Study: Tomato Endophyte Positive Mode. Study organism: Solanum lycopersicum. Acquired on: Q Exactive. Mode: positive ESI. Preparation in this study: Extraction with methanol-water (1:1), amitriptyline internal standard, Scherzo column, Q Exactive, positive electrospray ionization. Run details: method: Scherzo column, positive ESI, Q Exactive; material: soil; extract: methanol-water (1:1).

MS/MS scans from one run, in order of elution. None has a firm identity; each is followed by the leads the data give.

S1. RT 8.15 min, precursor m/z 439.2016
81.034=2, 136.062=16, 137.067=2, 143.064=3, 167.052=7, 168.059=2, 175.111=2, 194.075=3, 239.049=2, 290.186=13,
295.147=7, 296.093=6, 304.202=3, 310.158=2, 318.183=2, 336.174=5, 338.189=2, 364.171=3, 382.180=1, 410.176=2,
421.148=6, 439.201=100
Precursor loses C2H5NO2 to 364.171, C5H7NO3 to 310.158. By mass alone: 136.062 C5H6N5+, 81.034 C5H5O+. Possible markers: 136.062 (protonated adenine). No formula scored well. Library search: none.

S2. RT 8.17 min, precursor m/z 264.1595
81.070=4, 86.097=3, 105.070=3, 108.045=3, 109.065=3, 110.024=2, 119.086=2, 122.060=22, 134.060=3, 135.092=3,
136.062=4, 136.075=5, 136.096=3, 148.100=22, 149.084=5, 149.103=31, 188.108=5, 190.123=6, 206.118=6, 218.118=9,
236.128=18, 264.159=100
Likely formula C15H21NO3 ([M+H]+, ion C15H22NO3+). Estimated probability 0.72.
Peak assignments: 264.159 C15H22NO3+ (precursor) | 236.128 C13H18NO3+ (C2H4 lost) | 218.118 C13H16NO2+ (C2H6O lost) | 206.118 C12H16NO2+ (C3H6O lost) | 190.123 C12H16NO+ (C3H6O2 lost) | 188.108 C12H14NO+ (C3H8O2 lost) | 149.084 C9H11NO+• | 136.075 C8H10NO+ | 134.060 C8H8NO+ | 122.060 C7H8NO+ | 119.086 C9H11+ | 110.024 C5H4NO2+ | 109.065 C7H9O+ | 108.045 C6H6NO+ | 105.070 C8H9+ | 86.097 C5H12N+ | 81.070 C6H9+

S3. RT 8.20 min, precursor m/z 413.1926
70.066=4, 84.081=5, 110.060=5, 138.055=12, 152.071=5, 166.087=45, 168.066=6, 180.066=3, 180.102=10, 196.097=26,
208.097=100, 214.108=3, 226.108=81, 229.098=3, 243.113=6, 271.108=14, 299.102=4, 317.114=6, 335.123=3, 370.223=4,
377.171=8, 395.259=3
By mass alone: 168.066 C8H10NO3+, 152.071 C8H10NO2+, 138.055 C7H8NO2+, 84.081 C5H10N+. Tentative formulas, best first: C19H29N2O8+ (86% of fragment height). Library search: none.

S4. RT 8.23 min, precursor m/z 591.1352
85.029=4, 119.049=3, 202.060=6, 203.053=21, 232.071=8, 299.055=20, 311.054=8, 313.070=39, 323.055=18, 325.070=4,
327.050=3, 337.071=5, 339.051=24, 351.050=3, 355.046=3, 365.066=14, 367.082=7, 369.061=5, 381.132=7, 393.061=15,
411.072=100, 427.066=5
Tentative composition C27H27O15+. Estimated probability 0.88.
Peak assignments: 427.066 C21H15O10+ | 411.072 C21H15O9+ | 393.061 C21H13O8+ | 381.132 C22H21O6+ | 369.061 C19H13O8+ | 367.082 C20H15O7+ | 365.066 C20H13O7+ | 339.051 C18H11O7+ | 337.071 C19H13O6+ | 325.070 C18H13O6+ | 323.055 C18H11O6+ | 313.070 C17H13O6+ | 311.054 C17H11O6+ | 299.055 C16H11O6+

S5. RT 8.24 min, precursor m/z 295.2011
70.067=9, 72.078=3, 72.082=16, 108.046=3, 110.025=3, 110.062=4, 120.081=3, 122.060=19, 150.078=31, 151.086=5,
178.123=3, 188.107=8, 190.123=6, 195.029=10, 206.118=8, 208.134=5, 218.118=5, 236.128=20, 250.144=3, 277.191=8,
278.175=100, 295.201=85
Likely formula C16H26N2O3 ([M+H]+, ion C16H27N2O3+). Estimated probability 0.78.
Peak assignments: 295.201 C16H27N2O3+ (precursor) | 278.175 C16H24NO3+ (NH3 lost) | 277.191 C16H25N2O2+ (H2O lost) | 236.128 C13H18NO3+ (C3H9N lost) | 218.118 C13H16NO2+ (C3H11NO lost) | 208.134 C12H18NO2+ (C4H9NO lost) | 206.118 C12H16NO2+ (C4H11NO lost) | 190.123 C12H16NO+ | 151.086 C8H11N2O+ | 122.060 C7H8NO+

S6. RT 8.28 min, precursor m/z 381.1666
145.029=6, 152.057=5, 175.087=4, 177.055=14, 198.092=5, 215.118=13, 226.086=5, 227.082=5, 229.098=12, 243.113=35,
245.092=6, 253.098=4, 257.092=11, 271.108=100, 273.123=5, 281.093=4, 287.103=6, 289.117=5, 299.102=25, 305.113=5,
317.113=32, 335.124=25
Precursor loses C2H6O to 335.124. Tentative formulas, best first: C18H25N2O7+ (86% of fragment height). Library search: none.

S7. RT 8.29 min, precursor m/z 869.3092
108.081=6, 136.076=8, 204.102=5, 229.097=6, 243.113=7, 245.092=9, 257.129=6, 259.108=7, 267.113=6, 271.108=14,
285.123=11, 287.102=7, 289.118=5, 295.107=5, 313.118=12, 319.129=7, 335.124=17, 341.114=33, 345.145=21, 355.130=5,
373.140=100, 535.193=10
By mass alone: 136.076 C8H10NO+, 108.081 C7H10N+. No formula scored well. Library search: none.

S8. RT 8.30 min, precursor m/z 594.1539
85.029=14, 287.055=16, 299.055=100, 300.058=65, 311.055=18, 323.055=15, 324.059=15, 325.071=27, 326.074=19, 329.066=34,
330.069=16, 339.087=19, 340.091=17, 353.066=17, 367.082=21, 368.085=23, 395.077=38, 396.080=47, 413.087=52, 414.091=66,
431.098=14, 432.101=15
Likely formula C27H28O15 ([M+H]+, ion C27H29O15+). Class: Flavonoids. The selected precursor is its M+1 isotope peak. Estimated probability 0.84.

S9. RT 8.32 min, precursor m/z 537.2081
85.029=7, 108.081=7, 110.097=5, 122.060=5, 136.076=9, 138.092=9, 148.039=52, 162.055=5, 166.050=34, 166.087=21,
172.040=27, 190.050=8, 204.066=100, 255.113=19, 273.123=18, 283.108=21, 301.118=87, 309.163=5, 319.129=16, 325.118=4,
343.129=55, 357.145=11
Tentative composition C25H33N2O11+. Estimated probability 0.70.
Peak assignments: 357.145 C19H21N2O5+ | 343.129 C18H19N2O5+ | 325.118 C18H17N2O4+ | 319.129 C16H19N2O5+ | 301.118 C16H17N2O4+ | 283.108 C16H15N2O3+ | 273.123 C15H17N2O3+ | 255.113 C15H15N2O2+ | 204.066 C11H10NO3+ | 190.050 C10H8NO3+ | 172.040 C10H6NO2+ | 166.087 C9H12NO2+ | 166.050 C8H8NO3+ | 162.055 C9H8NO2+ | 148.039 C8H6NO2+ | 138.092 C8H12NO+ | 136.076 C8H10NO+ | 122.060 C7H8NO+ | 110.097 C7H12N+ | 108.081 C7H10N+ | 85.029 C4H5O2+

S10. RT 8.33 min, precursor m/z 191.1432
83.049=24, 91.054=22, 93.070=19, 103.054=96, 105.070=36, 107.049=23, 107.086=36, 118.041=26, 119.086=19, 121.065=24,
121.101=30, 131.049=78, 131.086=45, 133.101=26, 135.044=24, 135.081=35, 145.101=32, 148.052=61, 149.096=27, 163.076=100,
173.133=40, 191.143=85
Ion formula C13H19O+; adduct and structure open. Estimated probability 1.00.
Peak assignments: 191.143 C13H19O+ (precursor) | 173.133 C13H17+ (H2O lost) | 149.096 C10H13O+ (C3H6 lost) | 145.101 C11H13+ (C2H6O lost) | 135.081 C9H11O+ (C4H8 lost) | 133.101 C10H13+ (C3H6O lost) | 131.086 C10H11+ (C3H8O lost) | 121.101 C9H13+ (C4H6O lost) | 121.065 C8H9O+ (C5H10 lost) | 119.086 C9H11+ (C4H8O lost) | 107.086 C8H11+ (C5H8O lost) | 107.049 C7H7O+ (C6H12 lost) | 105.070 C8H9+ (C5H10O lost) | 103.054 C8H7+ (C5H12O lost) | 93.070 C7H9+ (C6H10O lost) | 91.054 C7H7+ | 83.049 C5H7O+

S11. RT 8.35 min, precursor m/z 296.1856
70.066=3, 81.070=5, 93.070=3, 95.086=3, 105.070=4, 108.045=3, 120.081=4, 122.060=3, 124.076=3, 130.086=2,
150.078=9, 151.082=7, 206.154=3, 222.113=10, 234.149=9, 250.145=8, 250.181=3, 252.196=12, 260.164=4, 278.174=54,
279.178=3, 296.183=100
Precursor loses CO2 to 252.196, C2H6O to 250.145. By mass alone: 124.076 C7H10NO+, 122.060 C7H8NO+, 120.081 C8H10N+, 108.045 C6H6NO+, 105.070 C8H9+, 81.070 C6H9+. No formula scored well. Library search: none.

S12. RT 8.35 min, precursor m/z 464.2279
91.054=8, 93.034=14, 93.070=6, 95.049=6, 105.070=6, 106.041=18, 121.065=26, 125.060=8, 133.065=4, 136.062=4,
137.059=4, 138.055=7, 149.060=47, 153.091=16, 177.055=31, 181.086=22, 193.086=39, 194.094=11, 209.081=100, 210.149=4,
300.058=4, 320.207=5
[M+NH4]+ of C24H30O8; a weak lead is COc1ccc(C(OC(C)=O)C(C)Oc2c(OC)cc(C=CCO)cc2OC)cc1OC or something close to it. Class: Benzene and substituted derivatives. Estimated probability 0.50.
Peak assignments: 209.081 C11H13O4+ | 194.094 C11H14O3+• | 193.086 C11H13O3+ | 181.086 C10H13O3+ | 177.055 C10H9O3+ | 153.091 C9H13O2+ | 149.060 C9H9O2+ | 125.060 C7H9O2+ | 121.065 C8H9O+ | 106.041 C7H6O+• | 105.070 C8H9+ | 95.049 C6H7O+ | 93.070 C7H9+ | 93.034 C6H5O+ | 91.054 C7H7+
Ranked candidates for C24H30O8 [M+NH4]+: COc1ccc(C(OC(C)=O)C(C)Oc2c(OC)cc(C=CCO)cc2OC)cc1OC (14%) | none of these (86%)

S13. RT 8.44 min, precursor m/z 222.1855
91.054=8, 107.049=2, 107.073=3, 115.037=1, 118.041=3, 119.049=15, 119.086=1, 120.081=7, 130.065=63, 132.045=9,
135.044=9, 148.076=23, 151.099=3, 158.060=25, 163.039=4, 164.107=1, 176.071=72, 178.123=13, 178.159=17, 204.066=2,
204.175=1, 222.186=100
Tentative composition C14H24NO+. Much of the strong signal is not assigned to this ion.

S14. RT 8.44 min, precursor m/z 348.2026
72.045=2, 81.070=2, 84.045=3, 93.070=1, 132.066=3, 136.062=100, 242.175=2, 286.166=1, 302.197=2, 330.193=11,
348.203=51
Likely formula C17H25N5O3 ([M+H]+, ion C17H26N5O3+). Class: Imidazopyrimidines. Estimated probability 0.82.
Peak assignments: 348.203 C17H26N5O3+ (precursor) | 330.193 C17H24N5O2+ (H2O lost) | 136.062 C5H6N5+

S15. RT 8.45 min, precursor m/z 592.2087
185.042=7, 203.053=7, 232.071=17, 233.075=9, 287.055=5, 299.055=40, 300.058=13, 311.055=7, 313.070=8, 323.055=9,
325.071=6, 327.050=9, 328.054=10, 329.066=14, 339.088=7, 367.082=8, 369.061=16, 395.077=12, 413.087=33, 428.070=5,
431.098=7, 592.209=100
Likely formula C27H36O13 ([M+Na]+, ion C27H36NaO13+). The selected precursor is its M+1 isotope peak. Estimated probability 0.75.

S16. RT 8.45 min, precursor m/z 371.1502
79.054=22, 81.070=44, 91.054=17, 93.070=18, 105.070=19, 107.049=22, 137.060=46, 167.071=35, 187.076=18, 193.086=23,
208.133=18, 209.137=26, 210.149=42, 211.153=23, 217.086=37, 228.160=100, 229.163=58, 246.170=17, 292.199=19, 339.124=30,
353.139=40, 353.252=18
Tentative composition C21H23O6+. This scan alone may not settle the call. Estimated probability 0.78.
Peak assignments: 353.139 C21H21O5+ (H2O lost) | 339.124 C20H19O5+ (CH4O lost) | 217.086 C13H13O3+ | 193.086 C11H13O3+ | 187.076 C12H11O2+ | 167.071 C9H11O3+ | 137.060 C8H9O2+ | 107.049 C7H7O+ | 105.070 C8H9+ | 93.070 C7H9+ | 91.054 C7H7+ | 81.070 C6H9+ | 79.054 C6H7+
Ranked candidates for C21H24O7 [M+H-H2O]+: Simulanol, COc1cc(C2Oc3c(OC)cc(C=CCO)cc3C2CO)cc(OC)c1O (14%) | none of these (86%)

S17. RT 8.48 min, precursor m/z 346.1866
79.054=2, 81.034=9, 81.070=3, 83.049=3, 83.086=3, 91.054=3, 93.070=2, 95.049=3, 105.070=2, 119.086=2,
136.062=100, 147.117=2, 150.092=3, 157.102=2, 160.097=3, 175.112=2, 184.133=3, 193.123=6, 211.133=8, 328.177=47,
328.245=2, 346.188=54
Precursor loses H2O to 328.177. By mass alone: 136.062 C5H6N5+, 81.034 C5H5O+. Possible markers: 136.062 (protonated adenine). No formula scored well. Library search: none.

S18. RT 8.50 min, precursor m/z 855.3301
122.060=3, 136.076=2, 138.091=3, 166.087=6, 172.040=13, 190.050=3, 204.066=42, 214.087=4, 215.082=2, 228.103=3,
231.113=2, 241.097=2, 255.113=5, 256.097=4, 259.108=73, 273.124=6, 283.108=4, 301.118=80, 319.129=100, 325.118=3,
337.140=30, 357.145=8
Tentative composition C41H51N4O16+. Estimated probability 0.77.
Peak assignments: 357.145 C19H21N2O5+ | 337.140 C16H21N2O6+ | 319.129 C16H19N2O5+ | 301.118 C16H17N2O4+ | 273.124 C15H17N2O3+ | 259.108 C14H15N2O3+ | 255.113 C15H15N2O2+ | 204.066 C11H10NO3+ | 172.040 C10H6NO2+ | 166.087 C9H12NO2+

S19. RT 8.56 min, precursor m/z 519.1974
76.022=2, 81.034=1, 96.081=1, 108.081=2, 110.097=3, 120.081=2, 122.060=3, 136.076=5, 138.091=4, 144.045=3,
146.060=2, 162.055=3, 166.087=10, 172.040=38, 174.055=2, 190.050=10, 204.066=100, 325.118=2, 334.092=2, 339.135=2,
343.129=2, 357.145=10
Precursor loses C6H10O5 to 357.145. By mass alone: 136.076 C8H10NO+. Tentative formulas, best first: C25H31N2O10+ (98% of fragment height). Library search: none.

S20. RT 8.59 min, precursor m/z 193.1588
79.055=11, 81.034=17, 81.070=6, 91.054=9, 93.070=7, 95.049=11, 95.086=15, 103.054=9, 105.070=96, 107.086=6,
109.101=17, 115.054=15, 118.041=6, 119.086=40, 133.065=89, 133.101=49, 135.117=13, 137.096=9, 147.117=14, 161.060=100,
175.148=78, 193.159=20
Ion formula C13H21O+; adduct and structure open. Estimated probability 1.00.
Peak assignments: 193.159 C13H21O+ (precursor) | 175.148 C13H19+ (H2O lost) | 147.117 C11H15+ (C2H6O lost) | 137.096 C9H13O+ (C4H8 lost) | 135.117 C10H15+ (C3H6O lost) | 133.101 C10H13+ (C3H8O lost) | 119.086 C9H11+ (C4H10O lost) | 109.101 C8H13+ (C5H8O lost) | 107.086 C8H11+ (C5H10O lost) | 105.070 C8H9+ (C5H12O lost) | 103.054 C8H7+ (C5H14O lost) | 95.086 C7H11+ (C6H10O lost) | 95.049 C6H7O+ (C7H14 lost) | 93.070 C7H9+ | 91.054 C7H7+ | 81.070 C6H9+ | 81.034 C5H5O+ | 79.055 C6H7+

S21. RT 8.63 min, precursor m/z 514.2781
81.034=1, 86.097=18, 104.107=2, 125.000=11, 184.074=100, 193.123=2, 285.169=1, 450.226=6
Tentative formulas, best first: C22H45NO10P+ (100% of fragment height); C27H41NNaO7+ (100% of fragment height). Assuming C22H45NO10P+: fragments: 450.226 C20H37NO8P+, 184.074 C5H15NO4P+, 125.000 C2H6O4P+. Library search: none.

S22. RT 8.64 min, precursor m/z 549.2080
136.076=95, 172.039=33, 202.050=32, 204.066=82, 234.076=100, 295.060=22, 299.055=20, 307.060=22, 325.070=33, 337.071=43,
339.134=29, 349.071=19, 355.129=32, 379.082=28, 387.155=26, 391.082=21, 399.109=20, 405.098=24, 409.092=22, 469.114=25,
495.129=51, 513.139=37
Precursor loses C6H10O5 to 387.155. By mass alone: 136.076 C8H10NO+. Possible markers: 136.076 (tyrosine immonium). No formula scored well. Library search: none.
